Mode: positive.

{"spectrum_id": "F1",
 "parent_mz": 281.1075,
 "peak_list": [[70.0650,4],[81.0446,26,"C4H5N2+"],[110.0712,19,"C5H8N3+"],[115.0215,12,"C5H7OS+"],[122.0713,100,"C6H8N3+"],[123.0791,58,"C6H9N3+•"],[139.0979,6,"C6H11N4+"],[140.0819,10,"C6H10N3O+"],[158.9695,3],[163.0969,3],[167.0926,3],[174.1029,6,"C10H12N3+"],[191.1299,12,"C10H15N4+ (loss of C2H2O2S)"],[281.1085,6,"C12H17N4O2S+ (precursor)"]]}
Interpretation: Likely formula C12H16N4O2S ([M+H]+, ion C12H17N4O2S+). This scan alone may not settle the call. (p = 0.73). Elutes at 1.1 min.
Candidates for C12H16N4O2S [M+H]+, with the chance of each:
Cc1ncc(Cn2c(C)c(CCO)sc2=O)c(N)n1: 0.26
something else: 0.74

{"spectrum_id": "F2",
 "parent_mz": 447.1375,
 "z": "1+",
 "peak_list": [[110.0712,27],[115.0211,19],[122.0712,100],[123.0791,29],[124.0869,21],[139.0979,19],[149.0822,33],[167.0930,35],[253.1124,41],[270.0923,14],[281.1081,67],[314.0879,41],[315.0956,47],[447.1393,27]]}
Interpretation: Precursor loses C5H8O4 to 315.0956. Small ions: 149.0822 C7H9N4+, 139.0979 C6H11N4+, 124.0869 C6H10N3+, 122.0712 C6H8N3+, 110.0712 C5H8N3+. Possible markers: 110.0712 (histidine immonium). Elutes at 1.6 min.

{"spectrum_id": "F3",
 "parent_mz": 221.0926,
 "peak_list": [[82.0285,4,"C4H4NO+"],[94.0649,10,"C6H8N+"],[130.0649,86,"C9H8N+ (loss of C2H5NO3)"],[132.0442,57,"C8H6NO+ (loss of C3H7NO2)"],[148.0755,4,"C9H10NO+ (loss of C2H3NO2)"],[157.0759,34,"C10H9N2+ (loss of CH2O2 + H2O)"],[158.0598,100,"C10H8NO+ (loss of CH5NO2)"],[175.0865,71,"C10H11N2O+ (loss of CH2O2)"],[221.0924,4,"C11H13N2O3+ (precursor)"]]}
Interpretation: [M+H]+ of C11H12N2O3; best candidate, uncertain: Oxindolylalanine, NC(CC1C(=O)Nc2ccccc21)C(=O)O. (p = 0.54). Elutes at 1.4 min.
Candidates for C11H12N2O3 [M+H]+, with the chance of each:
Oxindolylalanine, NC(CC1C(=O)Nc2ccccc21)C(=O)O: 0.54
O=C(O)C1CC2c3ccccc3NOC2N1: 0.04
2-(3-amino-2-oxo-3,4-dihydro-1H-quinolin-4-yl)acetic acid, NC1C(=O)Nc2ccccc2C1CC(=O)O: 0.04
O=C(O)C1CC2(O)c3ccccc3NC2N1: 0.03
something else: 0.35

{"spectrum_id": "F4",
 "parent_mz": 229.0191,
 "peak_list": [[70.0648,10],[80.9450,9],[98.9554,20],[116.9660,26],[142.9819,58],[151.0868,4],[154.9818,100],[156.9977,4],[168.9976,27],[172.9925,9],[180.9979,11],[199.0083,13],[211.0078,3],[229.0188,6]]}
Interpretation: Precursor loses CH2O to 199.0083, C2H4O2 to 168.9976. Elutes at 1.6 min.

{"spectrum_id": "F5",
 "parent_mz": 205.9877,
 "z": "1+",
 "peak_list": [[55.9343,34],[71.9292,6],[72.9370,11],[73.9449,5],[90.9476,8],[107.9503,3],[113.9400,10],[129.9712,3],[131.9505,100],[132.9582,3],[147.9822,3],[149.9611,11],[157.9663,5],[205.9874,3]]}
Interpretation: Reads as inorganic or metal-containing ion. (p = 0.80). Elutes at 1.4 min.

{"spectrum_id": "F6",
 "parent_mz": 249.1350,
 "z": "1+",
 "peak_list": [[81.0444,57,"C4H5N2+"],[85.0645,60,"C5H9O+"],[110.0710,7,"C5H8N3+"],[122.0710,49,"C6H8N3+"],[123.0788,12,"C6H9N3+•"],[139.0976,100,"C6H11N4+"],[159.0228,11],[167.0926,18,"C7H11N4O+ (loss of C5H6O)"],[174.1023,10,"C10H12N3+ (loss of C2H5NO2)"],[175.1051,9],[176.1082,15],[219.1241,11,"C11H15N4O+ (loss of CH2O)"],[220.1275,7],[221.1296,42]]}
Interpretation: [M+H]+ of C12H16N4O2; a weak lead is Histidylproline diketopiperazine, O=C1NC(Cc2cnc[nH]2)C(=O)N2CCCCC12 or something close to it. This scan alone may not settle the call. (p = 0.63). Elutes at 1.4 min.
Candidates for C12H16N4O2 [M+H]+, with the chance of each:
Histidylproline diketopiperazine, O=C1NC(Cc2cnc[nH]2)C(=O)N2CCCCC12: 0.63
something else: 0.37

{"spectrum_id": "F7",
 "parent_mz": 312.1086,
 "peak_list": [[70.0651,100,"C4H8N+"],[72.0807,21,"C4H10N+"],[86.0599,5,"C4H8NO+"],[98.0599,5,"C5H8NO+"],[116.0705,17,"C5H10NO2+"],[131.0813,3],[169.1335,14],[180.0655,8,"C9H10NO3+"],[197.1284,5],[208.0605,14,"C10H10NO4+"],[213.1234,36],[234.0763,2]]}
Interpretation: Best ion formula, uncertain: C14H18NO7+. Another ion of the same compound would help confirm this. (p = 0.65). Elutes at 1.7 min.

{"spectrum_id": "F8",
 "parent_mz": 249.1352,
 "peak_list": [[59.0606,4,"C2H7N2+"],[81.0451,100,"C4H5N2+"],[82.0655,4],[100.0762,12,"C5H10NO+"],[110.0719,6,"C5H8N3+"],[122.0719,73,"C6H8N3+"],[123.0798,70,"C8H11O+"],[124.0877,20,"C6H10N3+"],[137.0828,4],[144.9954,4],[204.1150,8],[219.1262,4],[221.1417,16],[249.1369,29,"C12H17N4O2+ (precursor)"]]}
Interpretation: Likely formula C12H16N4O2 ([M+H]+, ion C12H17N4O2+). Class: Diazines. (p = 0.82). Elutes at 1.6 min.
Candidates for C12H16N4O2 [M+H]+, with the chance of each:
CC(=CC=CO)N(C=O)Cc1cnc(C)nc1N (in silico): 0.13
something else: 0.87

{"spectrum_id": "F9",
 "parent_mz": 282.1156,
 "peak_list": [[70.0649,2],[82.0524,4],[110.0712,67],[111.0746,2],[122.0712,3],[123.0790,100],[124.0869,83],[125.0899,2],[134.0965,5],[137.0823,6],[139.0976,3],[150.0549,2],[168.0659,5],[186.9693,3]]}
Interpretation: Small ions: 134.0965 C9H12N+, 124.0869 C6H10N3+, 110.0712 C5H8N3+. Possible markers: 110.0712 (histidine immonium). Elutes at 1.7 min.

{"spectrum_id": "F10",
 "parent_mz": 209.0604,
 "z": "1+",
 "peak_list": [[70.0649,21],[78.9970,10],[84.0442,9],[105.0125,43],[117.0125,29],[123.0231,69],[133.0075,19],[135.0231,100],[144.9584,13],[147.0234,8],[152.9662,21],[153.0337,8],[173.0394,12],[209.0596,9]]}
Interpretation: Precursor loses 2 H2O to 173.0394. Small ions: 84.0442 C4H6NO+, 70.0649 C4H8N+. Possible markers: 70.0649 (proline immonium). Elutes at 1.2 min.

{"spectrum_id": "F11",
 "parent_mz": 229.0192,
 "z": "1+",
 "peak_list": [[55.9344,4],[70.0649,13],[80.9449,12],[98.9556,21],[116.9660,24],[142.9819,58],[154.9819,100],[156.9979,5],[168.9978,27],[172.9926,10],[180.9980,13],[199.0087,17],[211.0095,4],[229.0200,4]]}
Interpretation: Precursor loses CH2O to 199.0087, C2H4O2 to 168.9978. Elutes at 1.4 min.

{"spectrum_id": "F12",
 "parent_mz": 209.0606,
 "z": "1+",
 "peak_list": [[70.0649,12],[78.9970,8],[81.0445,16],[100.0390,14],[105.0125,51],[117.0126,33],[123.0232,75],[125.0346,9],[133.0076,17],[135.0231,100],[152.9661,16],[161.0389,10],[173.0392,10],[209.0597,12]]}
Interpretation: Precursor loses 2 H2O to 173.0392. Small ions: 100.0390 C4H6NO2+, 81.0445 C4H5N2+, 70.0649 C4H8N+. Elutes at 1.1 min.

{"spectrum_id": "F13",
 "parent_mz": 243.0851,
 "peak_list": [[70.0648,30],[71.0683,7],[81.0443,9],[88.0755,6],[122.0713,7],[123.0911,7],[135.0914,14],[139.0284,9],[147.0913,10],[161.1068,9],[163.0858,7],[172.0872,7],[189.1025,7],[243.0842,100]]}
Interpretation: Small ions: 147.0913 C9H11N2+, 135.0914 C8H11N2+, 123.0911 C7H11N2+, 122.0713 C6H8N3+, 88.0755 C4H10NO+, 81.0443 C4H5N2+, 70.0648 C4H8N+. Possible markers: 70.0648 (proline immonium). Elutes at 1.8 min.

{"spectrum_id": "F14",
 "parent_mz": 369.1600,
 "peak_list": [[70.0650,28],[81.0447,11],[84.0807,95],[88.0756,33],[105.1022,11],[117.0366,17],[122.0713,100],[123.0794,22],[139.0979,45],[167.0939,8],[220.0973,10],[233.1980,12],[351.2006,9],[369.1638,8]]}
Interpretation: Small ions: 139.0979 C6H11N4+, 122.0713 C6H8N3+, 105.1022 C4H13N2O+, 88.0756 C4H10NO+, 84.0807 C5H10N+, 81.0447 C4H5N2+, 70.0650 C4H8N+. Possible markers: 84.0807 (lysine or pipecolate immonium), 70.0650 (proline immonium). Tentative formulas, best first: C16H25N4O4S+ (score 0.12, explains 87%). Elutes at 1.4 min.

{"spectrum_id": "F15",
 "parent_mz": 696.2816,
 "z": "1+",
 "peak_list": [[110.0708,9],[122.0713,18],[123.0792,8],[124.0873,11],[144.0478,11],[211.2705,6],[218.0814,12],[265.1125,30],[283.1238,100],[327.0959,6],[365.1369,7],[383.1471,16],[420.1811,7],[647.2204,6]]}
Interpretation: Small ions: 122.0713 C6H8N3+, 110.0708 C5H8N3+. Elutes at 1.5 min.

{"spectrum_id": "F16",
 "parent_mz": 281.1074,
 "peak_list": [[81.0446,17,"C4H5N2+"],[82.0526,3],[110.0712,64,"C5H8N3+"],[115.0212,6,"C5H7OS+"],[122.0712,32,"C6H8N3+"],[123.0791,100,"C6H9N3+•"],[124.0869,13,"C6H10N3+"],[137.0820,6,"C6H9N4+"],[138.0666,3],[144.0477,8,"C6H10NOS+"],[149.0823,3],[165.0771,7,"C7H9N4O+"],[167.0928,7,"C7H11N4O+"],[281.1077,15,"C12H17N4O2S+ (precursor)"]]}
Interpretation: Likely formula C12H16N4O2S ([M+H]+, ion C12H17N4O2S+). This scan alone may not settle the call. (p = 0.81). Elutes at 1.2 min.
Candidates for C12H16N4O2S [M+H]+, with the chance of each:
Cc1ncc(Cn2c(C)c(CCO)sc2=O)c(N)n1: 0.29
something else: 0.71

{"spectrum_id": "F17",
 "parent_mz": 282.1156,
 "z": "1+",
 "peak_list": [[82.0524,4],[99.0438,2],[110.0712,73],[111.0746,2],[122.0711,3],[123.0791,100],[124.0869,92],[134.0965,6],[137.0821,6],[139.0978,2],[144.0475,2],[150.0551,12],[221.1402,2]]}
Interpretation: Small ions: 137.0821 C6H9N4+, 134.0965 C9H12N+, 124.0869 C6H10N3+, 110.0712 C5H8N3+. Possible markers: 110.0712 (histidine immonium). Elutes at 1.6 min.

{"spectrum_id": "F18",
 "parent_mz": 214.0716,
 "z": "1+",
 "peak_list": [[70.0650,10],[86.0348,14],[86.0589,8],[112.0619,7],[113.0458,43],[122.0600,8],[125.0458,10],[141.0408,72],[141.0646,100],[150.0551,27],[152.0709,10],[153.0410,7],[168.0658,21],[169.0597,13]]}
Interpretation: Likely formula C9H11NO5 ([M+H]+, ion C9H12NO5+). Elutes at 1.1 min.

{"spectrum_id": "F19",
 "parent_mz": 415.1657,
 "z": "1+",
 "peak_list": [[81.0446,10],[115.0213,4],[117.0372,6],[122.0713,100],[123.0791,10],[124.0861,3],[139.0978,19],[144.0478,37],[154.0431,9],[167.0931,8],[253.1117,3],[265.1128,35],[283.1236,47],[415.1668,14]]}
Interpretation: Precursor loses C5H8O4 to 283.1236. Small ions: 139.0978 C6H11N4+, 122.0713 C6H8N3+, 81.0446 C4H5N2+. Tentative formulas, best first: C17H27N4O6S+ (score 0.12, explains 97%). Elutes at 1.2 min.

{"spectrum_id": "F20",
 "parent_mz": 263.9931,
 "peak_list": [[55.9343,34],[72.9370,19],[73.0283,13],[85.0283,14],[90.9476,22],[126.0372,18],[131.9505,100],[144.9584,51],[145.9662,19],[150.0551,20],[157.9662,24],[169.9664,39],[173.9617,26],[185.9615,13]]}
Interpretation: Reads as inorganic or metal-containing ion. (p = 0.80). Elutes at 1.3 min.

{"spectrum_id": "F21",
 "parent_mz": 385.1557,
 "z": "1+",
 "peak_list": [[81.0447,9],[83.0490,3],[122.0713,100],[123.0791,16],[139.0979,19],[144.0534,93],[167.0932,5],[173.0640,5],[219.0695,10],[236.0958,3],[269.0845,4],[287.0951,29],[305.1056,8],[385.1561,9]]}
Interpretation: Small ions: 139.0979 C6H11N4+, 122.0713 C6H8N3+, 81.0447 C4H5N2+. Elutes at 1.5 min.

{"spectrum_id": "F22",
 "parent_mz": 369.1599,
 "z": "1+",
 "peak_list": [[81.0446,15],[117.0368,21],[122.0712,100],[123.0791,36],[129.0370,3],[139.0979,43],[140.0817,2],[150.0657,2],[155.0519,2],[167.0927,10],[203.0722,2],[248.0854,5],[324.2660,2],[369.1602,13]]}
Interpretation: Small ions: 167.0927 C7H11N4O+, 139.0979 C6H11N4+, 122.0712 C6H8N3+, 81.0446 C4H5N2+. Tentative formulas, best first: C16H25N4O4S+ (score 0.19, explains 94%). Elutes at 1.4 min.

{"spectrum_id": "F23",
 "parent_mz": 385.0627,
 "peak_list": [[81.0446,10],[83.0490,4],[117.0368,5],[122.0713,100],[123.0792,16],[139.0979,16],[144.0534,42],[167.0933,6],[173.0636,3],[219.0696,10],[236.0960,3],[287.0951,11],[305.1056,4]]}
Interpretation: Small ions: 139.0979 C6H11N4+, 122.0713 C6H8N3+, 81.0446 C4H5N2+. Elutes at 1.6 min.

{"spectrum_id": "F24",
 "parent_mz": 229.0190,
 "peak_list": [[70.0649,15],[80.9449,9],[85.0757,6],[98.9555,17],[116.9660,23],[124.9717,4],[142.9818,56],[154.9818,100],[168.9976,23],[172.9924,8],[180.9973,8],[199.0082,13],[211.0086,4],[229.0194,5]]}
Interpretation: Precursor loses CH2O to 199.0082, C2H4O2 to 168.9976. Elutes at 1.2 min.

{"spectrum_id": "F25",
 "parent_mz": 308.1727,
 "peak_list": [[60.0222,5],[70.0651,23,"C4H8N+"],[98.0598,24,"C5H8NO+"],[110.1347,5],[122.0702,5],[123.0787,7],[125.0709,17,"C6H9N2O+"],[132.9429,6],[166.0978,8,"C8H12N3O+"],[167.1183,51,"C9H15N2O+"],[176.0430,22],[195.1131,100,"C10H15N2O2+"],[218.8786,5],[308.1741,23,"C14H22N5O3+ (precursor)"]]}
Interpretation: Likely formula C14H21N5O3 ([M+H]+, ion C14H22N5O3+). (p = 0.75). Elutes at 1.6 min.

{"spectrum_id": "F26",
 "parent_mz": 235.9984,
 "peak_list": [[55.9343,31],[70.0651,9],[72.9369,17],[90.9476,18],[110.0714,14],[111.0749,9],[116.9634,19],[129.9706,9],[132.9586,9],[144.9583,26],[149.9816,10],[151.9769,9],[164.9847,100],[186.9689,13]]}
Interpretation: Reads as inorganic or metal-containing ion. (p = 0.65). Elutes at 1.1 min.

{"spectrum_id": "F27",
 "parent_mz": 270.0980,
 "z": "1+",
 "peak_list": [[73.0282,8,"C3H5O2+"],[79.0542,2],[101.0231,27,"C4H5O3+"],[106.0650,76,"C7H8N+"],[124.0756,18,"C7H10NO+"],[134.0600,35,"C8H8NO+"],[152.0706,100,"C8H10NO2+"],[252.0875,21,"C12H14NO5+ (loss of H2O)"],[270.0982,4,"C12H16NO6+ (precursor)"]]}
Interpretation: [M+H]+ of C12H15NO6; a weak lead is Cc1ncc(COC(=O)CCC(=O)O)c(CO)c1O or something close to it. (p = 0.52). Elutes at 1.8 min.
Candidates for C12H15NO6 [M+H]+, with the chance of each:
Cc1ncc(COC(=O)CCC(=O)O)c(CO)c1O: 0.39
something else: 0.61

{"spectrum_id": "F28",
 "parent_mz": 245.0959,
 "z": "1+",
 "peak_list": [[70.0648,13,"C4H8N+"],[84.0441,3],[125.0707,30,"C6H9N2O+"],[153.1021,5,"C8H13N2O+ (loss of C2H4O2S)"],[181.0972,100,"C9H13N2O2+ (loss of CH4OS)"],[182.1003,4],[183.1027,16]]}
Interpretation: [M+H]+ of C10H16N2O3S; a weak lead is Cyclo(L-Pro-OMet), C[S+]([O-])CCC1NC(=O)C2CCCN2C1=O or something close to it. (p = 0.61). Elutes at 1.7 min.
Candidates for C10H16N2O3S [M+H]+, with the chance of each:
Cyclo(L-Pro-OMet), C[S+]([O-])CCC1NC(=O)C2CCCN2C1=O: 0.61
something else: 0.39

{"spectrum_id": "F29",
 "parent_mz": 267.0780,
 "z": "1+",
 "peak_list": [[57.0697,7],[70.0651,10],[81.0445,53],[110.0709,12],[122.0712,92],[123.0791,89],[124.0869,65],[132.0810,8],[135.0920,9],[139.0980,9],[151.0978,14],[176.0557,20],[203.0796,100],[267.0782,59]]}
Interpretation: Small ions: 132.0810 C9H10N+, 81.0445 C4H5N2+, 70.0651 C4H8N+, 57.0697 C4H9+. Elutes at 1.5 min.

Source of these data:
Sample origin: Burkholderia
Mass spectrometer: Orbitrap ID-X
Medium: M9
Method: Orbitrap ID-X LC-MS/MS
Extract: butanol
Dataset: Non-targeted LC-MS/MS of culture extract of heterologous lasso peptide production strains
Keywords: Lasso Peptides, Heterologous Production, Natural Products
